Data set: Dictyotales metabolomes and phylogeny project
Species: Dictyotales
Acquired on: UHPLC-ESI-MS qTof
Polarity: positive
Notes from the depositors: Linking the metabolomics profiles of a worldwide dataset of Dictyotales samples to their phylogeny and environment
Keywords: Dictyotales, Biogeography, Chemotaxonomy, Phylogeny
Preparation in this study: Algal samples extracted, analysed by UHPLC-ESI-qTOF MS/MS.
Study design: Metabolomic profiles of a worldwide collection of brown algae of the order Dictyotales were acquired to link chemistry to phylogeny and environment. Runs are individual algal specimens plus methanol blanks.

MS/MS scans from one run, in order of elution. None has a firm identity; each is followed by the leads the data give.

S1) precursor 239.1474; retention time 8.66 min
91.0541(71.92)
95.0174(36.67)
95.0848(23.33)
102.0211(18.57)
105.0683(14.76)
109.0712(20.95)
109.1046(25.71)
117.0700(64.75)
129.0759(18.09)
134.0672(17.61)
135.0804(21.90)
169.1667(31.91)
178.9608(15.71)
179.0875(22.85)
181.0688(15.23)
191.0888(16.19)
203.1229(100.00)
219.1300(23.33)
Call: Fragments with one fitting formula: 135.0804 C9H11O+, 95.0848 C7H11+, 91.0541 C7H7+. Formula: undetermined. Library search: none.

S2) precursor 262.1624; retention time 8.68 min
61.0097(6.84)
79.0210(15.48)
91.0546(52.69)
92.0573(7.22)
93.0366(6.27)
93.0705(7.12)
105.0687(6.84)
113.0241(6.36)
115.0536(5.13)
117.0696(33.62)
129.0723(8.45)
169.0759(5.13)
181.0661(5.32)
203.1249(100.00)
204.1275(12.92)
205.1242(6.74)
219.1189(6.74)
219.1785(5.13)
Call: Fragments with one fitting formula: 117.0696 C9H9+, 115.0536 C9H7+, 105.0687 C8H9+, 93.0705 C7H9+, 91.0546 C7H7+. Formula: undetermined. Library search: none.

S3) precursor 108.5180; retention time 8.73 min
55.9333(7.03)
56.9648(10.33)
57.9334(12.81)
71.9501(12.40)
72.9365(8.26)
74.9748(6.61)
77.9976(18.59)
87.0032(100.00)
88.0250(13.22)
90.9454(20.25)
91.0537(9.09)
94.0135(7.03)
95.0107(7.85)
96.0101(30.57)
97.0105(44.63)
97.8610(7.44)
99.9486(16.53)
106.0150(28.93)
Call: Formula: undetermined. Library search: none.

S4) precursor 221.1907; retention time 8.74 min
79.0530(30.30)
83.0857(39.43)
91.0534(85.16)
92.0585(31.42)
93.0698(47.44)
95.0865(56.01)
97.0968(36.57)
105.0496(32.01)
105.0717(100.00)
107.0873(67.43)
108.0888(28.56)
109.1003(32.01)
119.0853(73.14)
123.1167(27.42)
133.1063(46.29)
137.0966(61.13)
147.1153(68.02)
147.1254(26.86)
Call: Ion formula probably C15H25O+. Much of the strong signal is not assigned to this ion.

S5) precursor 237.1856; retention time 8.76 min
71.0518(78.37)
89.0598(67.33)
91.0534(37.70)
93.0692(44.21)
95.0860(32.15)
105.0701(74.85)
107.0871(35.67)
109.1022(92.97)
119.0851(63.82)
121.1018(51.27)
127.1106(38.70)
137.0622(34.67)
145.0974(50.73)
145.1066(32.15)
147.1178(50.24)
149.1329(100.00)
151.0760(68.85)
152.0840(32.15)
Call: Ion formula probably C15H25O2+.

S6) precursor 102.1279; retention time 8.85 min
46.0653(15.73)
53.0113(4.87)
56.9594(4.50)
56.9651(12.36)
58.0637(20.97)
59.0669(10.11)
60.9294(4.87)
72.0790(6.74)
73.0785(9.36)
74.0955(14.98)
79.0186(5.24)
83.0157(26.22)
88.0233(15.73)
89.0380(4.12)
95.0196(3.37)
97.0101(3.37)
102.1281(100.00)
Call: Losses from the precursor: C2H4 to 74.0955, C4H8 to 46.0653. C6H16N+; most likely C6H15N as [M+H]+. No structure assigned.

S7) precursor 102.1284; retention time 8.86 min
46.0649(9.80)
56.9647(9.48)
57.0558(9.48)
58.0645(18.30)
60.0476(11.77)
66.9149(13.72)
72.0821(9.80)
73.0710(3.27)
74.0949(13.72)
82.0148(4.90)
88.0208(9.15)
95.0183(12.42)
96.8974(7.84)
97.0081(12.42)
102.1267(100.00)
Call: Losses from the precursor: C4H8 to 46.0649. Fragments with one fitting formula: 58.0645 C3H8N+, 46.0649 C2H8N+. Formula: undetermined. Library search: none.

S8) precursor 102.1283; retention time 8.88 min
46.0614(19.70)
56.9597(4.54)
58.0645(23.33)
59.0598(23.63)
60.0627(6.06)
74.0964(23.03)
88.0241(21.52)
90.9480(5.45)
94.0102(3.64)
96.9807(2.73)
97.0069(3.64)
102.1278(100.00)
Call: Losses from the precursor: C2H4 to 74.0964. Composition C6H16N+; not identified further.

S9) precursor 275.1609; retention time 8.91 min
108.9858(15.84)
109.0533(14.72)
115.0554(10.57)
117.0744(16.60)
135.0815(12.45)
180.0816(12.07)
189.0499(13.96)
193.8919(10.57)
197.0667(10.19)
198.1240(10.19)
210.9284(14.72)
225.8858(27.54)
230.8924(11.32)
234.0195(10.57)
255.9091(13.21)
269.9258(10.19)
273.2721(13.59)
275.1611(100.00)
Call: Formula: undetermined. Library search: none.

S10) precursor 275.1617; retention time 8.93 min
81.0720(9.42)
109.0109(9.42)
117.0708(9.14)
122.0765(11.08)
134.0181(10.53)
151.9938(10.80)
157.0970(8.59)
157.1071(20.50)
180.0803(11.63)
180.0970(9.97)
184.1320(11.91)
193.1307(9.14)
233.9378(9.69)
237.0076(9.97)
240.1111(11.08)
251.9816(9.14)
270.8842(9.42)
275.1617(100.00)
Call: Fragments with one fitting formula: 157.0970 C7H13N2O2+. Formula: undetermined. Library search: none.

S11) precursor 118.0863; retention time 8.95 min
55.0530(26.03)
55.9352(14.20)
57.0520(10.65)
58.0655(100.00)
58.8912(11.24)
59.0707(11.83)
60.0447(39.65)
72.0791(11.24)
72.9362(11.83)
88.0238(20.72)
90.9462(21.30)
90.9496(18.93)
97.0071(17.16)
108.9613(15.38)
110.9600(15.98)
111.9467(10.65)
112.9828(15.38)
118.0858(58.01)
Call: Losses from the precursor: C2H4O2 to 58.0655. Composition C5H12NO2+; not identified further.

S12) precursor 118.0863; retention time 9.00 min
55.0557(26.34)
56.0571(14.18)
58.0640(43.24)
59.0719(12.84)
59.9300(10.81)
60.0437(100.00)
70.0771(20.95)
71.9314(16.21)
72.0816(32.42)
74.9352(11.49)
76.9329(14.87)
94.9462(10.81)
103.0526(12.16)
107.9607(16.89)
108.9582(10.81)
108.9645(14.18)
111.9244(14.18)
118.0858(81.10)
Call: Losses from the precursor: CH2O2 to 72.0816. Ion formula probably C5H12NO2+.

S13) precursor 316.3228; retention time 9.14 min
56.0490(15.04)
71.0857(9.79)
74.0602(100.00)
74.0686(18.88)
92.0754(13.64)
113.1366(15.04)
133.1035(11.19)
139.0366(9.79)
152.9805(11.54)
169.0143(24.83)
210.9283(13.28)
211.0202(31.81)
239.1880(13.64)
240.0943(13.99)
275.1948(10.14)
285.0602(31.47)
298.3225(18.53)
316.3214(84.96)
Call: Fragments with one fitting formula: 74.0602 C3H8NO+, 71.0857 C5H11+, 56.0490 C3H6N+. Formula: undetermined. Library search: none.

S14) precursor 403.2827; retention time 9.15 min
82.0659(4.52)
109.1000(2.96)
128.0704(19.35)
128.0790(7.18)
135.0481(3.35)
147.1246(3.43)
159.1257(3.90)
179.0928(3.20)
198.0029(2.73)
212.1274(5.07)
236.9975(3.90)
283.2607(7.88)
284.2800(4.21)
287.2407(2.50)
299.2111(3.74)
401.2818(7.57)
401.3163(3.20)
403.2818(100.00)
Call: Fragments with one fitting formula: 147.1246 C5H15N4O+. Formula: undetermined. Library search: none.

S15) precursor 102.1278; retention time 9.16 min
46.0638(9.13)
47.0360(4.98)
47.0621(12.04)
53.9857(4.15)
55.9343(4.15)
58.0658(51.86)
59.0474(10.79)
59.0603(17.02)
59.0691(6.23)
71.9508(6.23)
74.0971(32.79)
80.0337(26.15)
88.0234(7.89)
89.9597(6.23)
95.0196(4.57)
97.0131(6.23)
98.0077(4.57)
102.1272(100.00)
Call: Losses from the precursor: C2H4 to 74.0971. C6H16N+; most likely C6H15N as [M+H]+. No structure assigned.

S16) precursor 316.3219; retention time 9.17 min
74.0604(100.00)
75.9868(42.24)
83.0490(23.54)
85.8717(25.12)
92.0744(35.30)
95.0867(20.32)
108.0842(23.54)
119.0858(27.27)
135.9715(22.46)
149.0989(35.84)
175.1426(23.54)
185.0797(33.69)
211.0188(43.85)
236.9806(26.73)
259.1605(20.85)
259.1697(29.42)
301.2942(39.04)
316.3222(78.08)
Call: Ion formula probably C19H42NO2+. A better scan would help confirm this. Much of the strong signal is not assigned to this ion.

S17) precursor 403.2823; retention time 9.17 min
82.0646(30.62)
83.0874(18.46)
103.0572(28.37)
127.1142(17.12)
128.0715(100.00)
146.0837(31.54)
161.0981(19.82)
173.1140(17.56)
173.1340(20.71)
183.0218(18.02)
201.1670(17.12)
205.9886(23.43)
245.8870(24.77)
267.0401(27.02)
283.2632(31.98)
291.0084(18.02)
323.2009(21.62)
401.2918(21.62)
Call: Fragments with one fitting formula: 82.0646 C5H8N+. Formula: undetermined. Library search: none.

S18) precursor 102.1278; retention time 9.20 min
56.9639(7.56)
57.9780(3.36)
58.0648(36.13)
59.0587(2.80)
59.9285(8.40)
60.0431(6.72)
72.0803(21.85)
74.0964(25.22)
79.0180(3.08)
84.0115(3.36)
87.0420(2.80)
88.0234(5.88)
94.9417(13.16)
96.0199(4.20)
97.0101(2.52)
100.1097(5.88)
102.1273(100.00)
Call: Losses from the precursor: C2H4 to 74.0964. C6H16N+; most likely C6H15N as [M+H]+. No structure assigned. Class: Organonitrogen compounds. A better scan would help confirm this.
Possible structures for C6H15N [M+H]+ (probability): Triethylamine, CCN(CC)CC: 0.46; none of these: 0.54

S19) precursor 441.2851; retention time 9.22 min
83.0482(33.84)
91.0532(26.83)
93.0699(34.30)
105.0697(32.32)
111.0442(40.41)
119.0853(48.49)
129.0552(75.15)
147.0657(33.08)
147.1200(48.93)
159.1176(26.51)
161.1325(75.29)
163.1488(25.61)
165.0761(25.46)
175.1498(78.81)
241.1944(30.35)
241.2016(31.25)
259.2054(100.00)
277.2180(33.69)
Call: A weak lead: FA 18:4 ester of mannitol, C24H40O7, [M+H]+.

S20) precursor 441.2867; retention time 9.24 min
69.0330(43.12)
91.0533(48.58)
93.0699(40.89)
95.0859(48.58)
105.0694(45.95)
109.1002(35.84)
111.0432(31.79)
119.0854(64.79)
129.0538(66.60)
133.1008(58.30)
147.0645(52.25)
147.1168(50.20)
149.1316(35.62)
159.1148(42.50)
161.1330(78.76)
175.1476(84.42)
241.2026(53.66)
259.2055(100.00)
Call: A weak lead: FA 18:4 ester of mannitol, C24H40O7, [M+H]+.

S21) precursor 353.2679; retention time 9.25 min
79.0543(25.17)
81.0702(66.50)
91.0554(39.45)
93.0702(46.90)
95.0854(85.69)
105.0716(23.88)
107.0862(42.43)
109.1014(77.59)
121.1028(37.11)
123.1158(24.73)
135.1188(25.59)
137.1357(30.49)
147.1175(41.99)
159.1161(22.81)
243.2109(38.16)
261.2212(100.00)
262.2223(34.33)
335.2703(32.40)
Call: A weak lead: MG 18:3, C21H36O4, [M+H]+.

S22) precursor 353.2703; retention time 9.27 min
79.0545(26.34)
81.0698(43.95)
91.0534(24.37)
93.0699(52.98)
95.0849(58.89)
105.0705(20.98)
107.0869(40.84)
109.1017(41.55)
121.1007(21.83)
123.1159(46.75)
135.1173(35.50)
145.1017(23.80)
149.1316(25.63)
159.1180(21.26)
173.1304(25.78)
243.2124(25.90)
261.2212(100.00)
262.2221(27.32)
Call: A weak lead: MG 18:3, C21H36O4, [M+H]+.

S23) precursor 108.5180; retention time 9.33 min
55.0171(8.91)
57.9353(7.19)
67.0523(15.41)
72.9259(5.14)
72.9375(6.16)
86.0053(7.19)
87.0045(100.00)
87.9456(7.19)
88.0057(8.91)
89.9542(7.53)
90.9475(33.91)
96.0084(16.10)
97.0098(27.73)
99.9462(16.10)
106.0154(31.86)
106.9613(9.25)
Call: Formula: undetermined. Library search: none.

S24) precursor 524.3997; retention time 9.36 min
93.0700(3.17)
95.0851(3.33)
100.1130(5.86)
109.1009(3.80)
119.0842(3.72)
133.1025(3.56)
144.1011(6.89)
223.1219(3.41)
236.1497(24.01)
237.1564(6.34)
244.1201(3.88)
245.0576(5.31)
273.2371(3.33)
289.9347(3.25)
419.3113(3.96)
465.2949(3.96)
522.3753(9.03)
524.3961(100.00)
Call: Fragments with one fitting formula: 109.1009 C8H13+, 95.0851 C7H11+, 93.0700 C7H9+. Formula: undetermined. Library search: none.

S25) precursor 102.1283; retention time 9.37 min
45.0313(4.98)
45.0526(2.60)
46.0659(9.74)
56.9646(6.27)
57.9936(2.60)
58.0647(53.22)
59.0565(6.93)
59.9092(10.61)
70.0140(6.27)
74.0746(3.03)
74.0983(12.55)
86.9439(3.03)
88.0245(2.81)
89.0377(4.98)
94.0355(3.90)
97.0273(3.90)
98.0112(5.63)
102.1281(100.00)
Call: Losses from the precursor: C4H8 to 46.0659. Fragments with one fitting formula: 58.0647 C3H8N+, 46.0659 C2H8N+. Formula: undetermined. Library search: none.
